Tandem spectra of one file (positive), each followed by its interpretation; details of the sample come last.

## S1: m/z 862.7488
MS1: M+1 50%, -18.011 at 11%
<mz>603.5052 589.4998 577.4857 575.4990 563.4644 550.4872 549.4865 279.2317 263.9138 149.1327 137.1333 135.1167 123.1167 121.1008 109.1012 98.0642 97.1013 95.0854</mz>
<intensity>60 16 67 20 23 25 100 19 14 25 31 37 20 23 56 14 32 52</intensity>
<label>"" "" "" "" "C35H63O5+" "" "C35H65O4+" "C18H31O2+" "" "C11H17+" "" "C10H15+" "C9H15+" "C9H13+" "C8H13+" "" "C7H13+" "C7H11+"</label>
Call: Ion formula probably C53H100NO7+. Eluted at 19.8 min. Energy setting: 30.

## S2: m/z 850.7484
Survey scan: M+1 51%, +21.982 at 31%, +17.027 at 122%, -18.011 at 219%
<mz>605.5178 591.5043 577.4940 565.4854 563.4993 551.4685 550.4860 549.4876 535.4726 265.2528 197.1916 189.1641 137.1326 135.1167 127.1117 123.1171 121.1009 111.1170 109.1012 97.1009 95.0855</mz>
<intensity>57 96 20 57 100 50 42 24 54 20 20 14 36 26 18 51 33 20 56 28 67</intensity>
<label>"" "" "" "" "" "" "" "C35H65O4+" "" "C18H33O+" "" "C14H21+" "C10H17+" "C10H15+" "C8H15O+" "C9H15+" "C9H13+" "C8H15+" "C8H13+" "C7H13+" "C7H11+"</label>
Call: The ion is C52H100NO7+. Eluted at 19.8 min. Energy setting: 30.

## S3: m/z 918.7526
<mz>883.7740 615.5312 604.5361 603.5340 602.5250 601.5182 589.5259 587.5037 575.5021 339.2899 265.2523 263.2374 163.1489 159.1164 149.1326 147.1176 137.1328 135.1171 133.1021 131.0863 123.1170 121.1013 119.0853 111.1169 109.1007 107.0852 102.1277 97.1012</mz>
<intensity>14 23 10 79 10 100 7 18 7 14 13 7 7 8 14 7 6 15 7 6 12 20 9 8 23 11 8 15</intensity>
<label>"" "" "" "C39H71O4+" "C39H70O4+•" "C39H69O4+" "" "C38H67O4+" "C37H67O4+" "" "C18H33O+" "" "" "C12H15+" "C11H17+" "" "C10H17+" "C10H15+" "" "" "C9H15+" "C9H13+" "C9H11+" "C8H15+" "C8H13+" "C8H11+" "" "C7H13+"</label>
Call: Ion formula probably C59H100NO6+. The spectrum may be mixed. Eluted at 19.8 min. Energy setting: 30.

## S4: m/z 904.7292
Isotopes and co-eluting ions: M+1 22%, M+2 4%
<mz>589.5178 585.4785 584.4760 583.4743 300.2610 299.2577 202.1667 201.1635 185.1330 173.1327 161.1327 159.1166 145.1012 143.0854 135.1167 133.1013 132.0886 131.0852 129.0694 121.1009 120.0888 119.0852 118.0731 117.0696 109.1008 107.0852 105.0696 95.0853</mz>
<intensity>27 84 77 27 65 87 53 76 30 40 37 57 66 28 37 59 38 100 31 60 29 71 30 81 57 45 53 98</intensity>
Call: Ion formula probably C58H96NO6+. What was isolated is the M+2 isotope of that ion. Eluted at 19.8 min. Energy setting: 30.

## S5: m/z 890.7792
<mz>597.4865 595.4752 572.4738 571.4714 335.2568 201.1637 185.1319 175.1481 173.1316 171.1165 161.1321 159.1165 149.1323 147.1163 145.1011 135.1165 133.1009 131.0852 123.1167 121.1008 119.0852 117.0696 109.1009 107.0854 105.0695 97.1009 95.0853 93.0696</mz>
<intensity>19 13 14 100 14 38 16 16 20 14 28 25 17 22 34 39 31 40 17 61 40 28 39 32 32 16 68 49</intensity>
<label>"" "" "" "" "C21H35O3+" "C15H21+" "C14H17+" "C13H19+" "C13H17+" "C13H15+" "C12H17+" "C12H15+" "C11H17+" "C11H15+" "C11H13+" "C10H15+" "C10H13+" "C10H11+" "C9H15+" "C9H13+" "C9H11+" "C9H9+" "C8H13+" "C8H11+" "C8H9+" "C7H13+" "C7H11+" "C7H9+"</label>
Call: Ion formula probably C55H104NO7+. The spectrum may be mixed. Eluted at 19.8 min. Energy setting: 30.

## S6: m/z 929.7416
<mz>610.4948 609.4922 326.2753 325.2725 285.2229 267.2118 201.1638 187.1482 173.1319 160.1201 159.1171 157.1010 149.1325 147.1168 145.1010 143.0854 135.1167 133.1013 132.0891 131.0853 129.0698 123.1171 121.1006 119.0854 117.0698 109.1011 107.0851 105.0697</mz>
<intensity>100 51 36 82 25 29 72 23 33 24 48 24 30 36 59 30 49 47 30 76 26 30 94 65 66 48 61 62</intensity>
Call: Ion formula probably C60H98NO6+. What was isolated is the M+1 isotope of that ion. Eluted at 19.8 min. Energy setting: 30.

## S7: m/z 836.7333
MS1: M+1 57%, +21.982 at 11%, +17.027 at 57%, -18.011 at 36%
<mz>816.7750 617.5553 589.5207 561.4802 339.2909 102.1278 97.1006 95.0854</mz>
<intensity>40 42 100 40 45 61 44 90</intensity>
<label>"" "" "" "" "C24H37N+•" "" "C7H13+" "C7H11+"</label>
Call: Ion formula probably C51H98NO7+. This scan alone may not settle the call. Eluted at 19.8 min. Energy setting: 30.

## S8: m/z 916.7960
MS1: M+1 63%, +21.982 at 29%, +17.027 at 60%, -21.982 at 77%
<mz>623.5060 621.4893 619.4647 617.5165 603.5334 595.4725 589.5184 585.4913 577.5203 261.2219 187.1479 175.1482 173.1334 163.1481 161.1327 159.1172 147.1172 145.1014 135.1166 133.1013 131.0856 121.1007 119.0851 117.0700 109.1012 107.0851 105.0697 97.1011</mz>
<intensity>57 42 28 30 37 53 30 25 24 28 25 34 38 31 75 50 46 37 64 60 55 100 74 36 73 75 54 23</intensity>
<label>"" "" "" "" "C39H71O4+" "" "C38H69O4+" "" "" "" "C14H19+" "C13H19+" "" "C12H19+" "C12H17+" "C12H15+" "C11H15+" "C11H13+" "C10H15+" "C10H13+" "C10H11+" "C9H13+" "C9H11+" "C9H9+" "C8H13+" "C8H11+" "C8H9+" "C7H13+"</label>
Call: Ion formula probably C57H106NO7+. Eluted at 19.7 min. Energy setting: 30.

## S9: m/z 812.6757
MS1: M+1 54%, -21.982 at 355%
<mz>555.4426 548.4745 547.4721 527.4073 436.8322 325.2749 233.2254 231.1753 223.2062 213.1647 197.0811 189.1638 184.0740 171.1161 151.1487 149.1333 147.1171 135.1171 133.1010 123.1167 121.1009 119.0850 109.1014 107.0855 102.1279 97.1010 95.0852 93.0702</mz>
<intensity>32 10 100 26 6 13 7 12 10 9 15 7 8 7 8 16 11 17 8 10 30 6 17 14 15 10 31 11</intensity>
<label>"" "" "C35H63O4+" "C34H55O4+" "" "C23H35N+•" "C17H29+" "" "" "" "C10H13O4+" "C14H21+" "" "C13H15+" "C11H19+" "" "C11H15+" "C10H15+" "C10H13+" "C9H15+" "C9H13+" "C9H11+" "C8H13+" "C8H11+" "" "C7H13+" "C7H11+" "C7H9+"</label>
Call: Ion formula probably C51H90NO6+. Eluted at 19.8 min. Energy setting: 30.

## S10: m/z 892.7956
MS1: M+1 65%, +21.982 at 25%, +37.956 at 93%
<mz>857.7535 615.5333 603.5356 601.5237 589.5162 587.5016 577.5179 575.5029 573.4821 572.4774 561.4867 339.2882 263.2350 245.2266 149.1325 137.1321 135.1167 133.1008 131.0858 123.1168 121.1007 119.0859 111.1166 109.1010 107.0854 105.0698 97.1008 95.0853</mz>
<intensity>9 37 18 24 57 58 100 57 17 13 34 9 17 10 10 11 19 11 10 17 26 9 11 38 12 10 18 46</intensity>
<label>"" "" "" "" "C38H69O4+" "" "C37H69O4+" "C37H67O4+" "" "" "C36H65O4+" "C21H39O3+" "" "C18H29+" "C11H17+" "C10H17+" "C10H15+" "C10H13+" "C10H11+" "C9H15+" "C9H13+" "C9H11+" "C8H15+" "C8H13+" "C8H11+" "C8H9+" "C7H13+" "C7H11+"</label>
Call: C55H106NO7+; most likely C55H102O7 as [M+NH4]+. No structure assigned. Likely class: Glycerolipids. Eluted at 19.7 min. Energy setting: 30.

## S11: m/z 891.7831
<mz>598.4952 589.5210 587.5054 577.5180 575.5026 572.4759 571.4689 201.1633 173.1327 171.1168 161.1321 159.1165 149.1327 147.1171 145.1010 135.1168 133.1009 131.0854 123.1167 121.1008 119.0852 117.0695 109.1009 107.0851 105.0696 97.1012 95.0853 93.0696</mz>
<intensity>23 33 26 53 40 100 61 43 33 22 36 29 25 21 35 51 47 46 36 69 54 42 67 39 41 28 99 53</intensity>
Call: Low-mass fragments fit 171.1168 C13H15+, 161.1321 C12H17+, 159.1165 C12H15+, 145.1010 C11H13+, 135.1168 C10H15+, 133.1009 C10H13+, 131.0854 C10H11+, 123.1167 C9H15+, 121.1008 C9H13+, 119.0852 C9H11+, 117.0695 C9H9+, 109.1009 C8H13+, 107.0851 C8H11+, 105.0696 C8H9+, 97.1012 C7H13+, 95.0853 C7H11+, 93.0696 C7H9+. The spectrum may be mixed. Eluted at 19.8 min. Energy setting: 30.

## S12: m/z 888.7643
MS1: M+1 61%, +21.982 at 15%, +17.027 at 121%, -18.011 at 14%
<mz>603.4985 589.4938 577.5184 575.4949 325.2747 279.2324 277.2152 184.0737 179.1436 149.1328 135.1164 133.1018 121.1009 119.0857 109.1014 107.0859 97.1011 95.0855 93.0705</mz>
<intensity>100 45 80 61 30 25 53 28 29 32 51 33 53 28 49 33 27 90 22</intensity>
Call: Low-mass fragments fit 135.1164 C10H15+, 121.1009 C9H13+, 119.0857 C9H11+, 109.1014 C8H13+, 97.1011 C7H13+, 95.0855 C7H11+. Eluted at 19.7 min. Energy setting: 30.

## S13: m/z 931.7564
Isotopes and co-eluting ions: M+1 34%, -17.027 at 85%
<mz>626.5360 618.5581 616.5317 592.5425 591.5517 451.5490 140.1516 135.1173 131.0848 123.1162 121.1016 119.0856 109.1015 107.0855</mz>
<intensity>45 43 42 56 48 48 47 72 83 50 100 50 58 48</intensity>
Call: Ion formula probably C60H100NO6+. What was isolated is the M+1 isotope of that ion. Eluted at 19.8 min. Energy setting: 30.

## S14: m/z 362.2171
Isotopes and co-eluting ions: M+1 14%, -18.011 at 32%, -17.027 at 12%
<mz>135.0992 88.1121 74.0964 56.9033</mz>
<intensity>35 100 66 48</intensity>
<label>"" "C5H14N+" "C4H12N+" ""</label>
Call: Ion formula probably C17H32NO7+. This scan alone may not settle the call. Eluted at 19.8 min. Energy setting: 30.
Ranked candidates for C17H28O7 [M+NH4]+: [6-oxo-6-(2-prop-2-enoyloxyethoxy)hexyl] 6-hydroxyhexanoate, C=CC(=O)OCCOC(=O)CCCCCOC(=O)CCCCCO (0.19); none of these (0.81)

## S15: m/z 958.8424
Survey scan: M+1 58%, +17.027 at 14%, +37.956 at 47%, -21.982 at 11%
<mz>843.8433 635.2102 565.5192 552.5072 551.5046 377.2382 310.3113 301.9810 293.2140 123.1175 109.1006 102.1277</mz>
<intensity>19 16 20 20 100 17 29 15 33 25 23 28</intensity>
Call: Low-mass fragments fit 109.1006 C8H13+, 102.1277 C6H16N+. Eluted at 19.8 min. Energy setting: 30.

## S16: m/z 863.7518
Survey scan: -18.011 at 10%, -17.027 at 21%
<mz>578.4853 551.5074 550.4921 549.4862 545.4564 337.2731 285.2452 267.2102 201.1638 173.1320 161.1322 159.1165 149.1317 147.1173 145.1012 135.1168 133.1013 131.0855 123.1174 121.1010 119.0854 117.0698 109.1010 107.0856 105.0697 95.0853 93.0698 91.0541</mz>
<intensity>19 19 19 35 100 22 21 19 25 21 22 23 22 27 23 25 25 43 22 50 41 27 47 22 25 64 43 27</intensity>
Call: Ion formula probably C53H100NO7+. What was isolated is the M+1 isotope of that ion. Eluted at 19.8 min. Energy setting: 30.

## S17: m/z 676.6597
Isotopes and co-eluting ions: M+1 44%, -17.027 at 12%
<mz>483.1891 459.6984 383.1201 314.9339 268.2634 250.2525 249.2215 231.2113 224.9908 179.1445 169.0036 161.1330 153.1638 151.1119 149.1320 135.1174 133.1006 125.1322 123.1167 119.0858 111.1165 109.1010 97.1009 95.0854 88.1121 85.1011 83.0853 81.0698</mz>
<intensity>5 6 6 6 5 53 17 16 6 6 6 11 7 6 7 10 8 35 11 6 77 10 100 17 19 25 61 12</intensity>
<label>"" "" "" "" "C17H34NO+" "C17H32N+" "C17H29O+" "" "" "" "" "C12H17+" "C11H21+" "C10H15O+" "C11H17+" "C10H15+" "C10H13+" "C9H17+" "C9H15+" "C9H11+" "C8H15+" "C8H13+" "C7H13+" "C7H11+" "C5H14N+" "C6H13+" "C6H11+" "C6H9+"</label>
Call: C44H86NO3+; most likely C44H85NO3 as [M+H]+. No structure assigned. Eluted at 19.8 min. Energy setting: 30.

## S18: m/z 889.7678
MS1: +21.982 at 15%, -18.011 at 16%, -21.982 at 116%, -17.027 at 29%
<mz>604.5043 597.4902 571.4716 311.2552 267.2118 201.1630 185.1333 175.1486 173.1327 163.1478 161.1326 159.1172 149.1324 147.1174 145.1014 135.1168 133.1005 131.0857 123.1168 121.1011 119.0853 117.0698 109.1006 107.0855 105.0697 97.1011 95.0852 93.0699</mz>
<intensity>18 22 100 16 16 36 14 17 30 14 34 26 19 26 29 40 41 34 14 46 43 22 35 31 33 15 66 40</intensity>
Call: Low-mass fragments fit 163.1478 C12H19+, 161.1326 C12H17+, 149.1324 C11H17+, 135.1168 C10H15+, 133.1005 C10H13+, 123.1168 C9H15+, 121.1011 C9H13+, 119.0853 C9H11+, 117.0698 C9H9+, 109.1006 C8H13+, 107.0855 C8H11+, 105.0697 C8H9+, 97.1011 C7H13+, 95.0852 C7H11+, 93.0699 C7H9+. Eluted at 19.8 min. Energy setting: 30.

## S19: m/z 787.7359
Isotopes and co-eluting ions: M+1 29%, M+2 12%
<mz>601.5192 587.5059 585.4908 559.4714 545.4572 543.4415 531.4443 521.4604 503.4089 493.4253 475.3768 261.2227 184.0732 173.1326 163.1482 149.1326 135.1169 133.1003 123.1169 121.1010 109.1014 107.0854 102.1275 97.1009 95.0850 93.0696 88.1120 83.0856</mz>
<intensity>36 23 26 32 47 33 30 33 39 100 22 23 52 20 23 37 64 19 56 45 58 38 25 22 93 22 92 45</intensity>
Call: Low-mass fragments fit 173.1326 C13H17+, 163.1482 C12H19+, 149.1326 C11H17+, 135.1169 C10H15+, 123.1169 C9H15+, 121.1010 C9H13+, 109.1014 C8H13+, 107.0854 C8H11+, 102.1275 C6H16N+, 97.1009 C7H13+, 95.0850 C7H11+, 93.0696 C7H9+, 88.1120 C5H14N+, 83.0856 C6H11+. Eluted at 19.8 min. Energy setting: 30.

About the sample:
Sample origin: Caenorhabditis elegans
Acquired on: Thermo Orbitrap ID-X Tribrid
Genotype: wild type
Method: positive mode lipidomics, C18
Medium: NGM plates with OP50, 51 mM NaCl
Time: day 1 adult
Material: whole worms (day 1 adults)
Sample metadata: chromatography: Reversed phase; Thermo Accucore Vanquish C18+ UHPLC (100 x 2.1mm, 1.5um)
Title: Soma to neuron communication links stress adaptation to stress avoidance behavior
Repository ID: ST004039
